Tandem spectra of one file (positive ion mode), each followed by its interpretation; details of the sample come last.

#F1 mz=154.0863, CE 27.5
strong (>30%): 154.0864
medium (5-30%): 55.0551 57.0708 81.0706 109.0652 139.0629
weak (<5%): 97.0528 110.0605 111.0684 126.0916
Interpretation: C8H12NO2+; most likely C8H11NO2 as [M+H]+. No structure assigned.
Peak assignments: 55.0551 C4H7+ (loss of C4H5NO2); 57.0708 C4H9+ (loss of C4H3NO2); 81.0706 C6H9+ (loss of C2H3NO2); 109.0652 C7H9O+ (loss of CH3NO); 110.0605 C6H8NO+ (loss of C2H4O); 126.0916 C7H12NO+ (loss of CO); 139.0629 C7H9NO2+•; 154.0864 C8H12NO2+ (precursor)

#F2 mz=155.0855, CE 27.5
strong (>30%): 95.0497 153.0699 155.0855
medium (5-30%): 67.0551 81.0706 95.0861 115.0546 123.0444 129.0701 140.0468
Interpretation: Ion formula probably C12H11+.

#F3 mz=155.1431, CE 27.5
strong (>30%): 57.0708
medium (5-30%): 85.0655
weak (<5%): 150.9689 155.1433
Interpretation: C10H19O+; most likely C10H18O as [M+H]+. No structure assigned.
Peak assignments: 57.0708 C4H9+ (loss of C6H10O); 85.0655 C5H9O+ (loss of C5H10); 155.1433 C10H19O+ (precursor)

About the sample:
Species named by the depositors: Platycodon grandiflorus
Acquired on: Q Exactive
Study: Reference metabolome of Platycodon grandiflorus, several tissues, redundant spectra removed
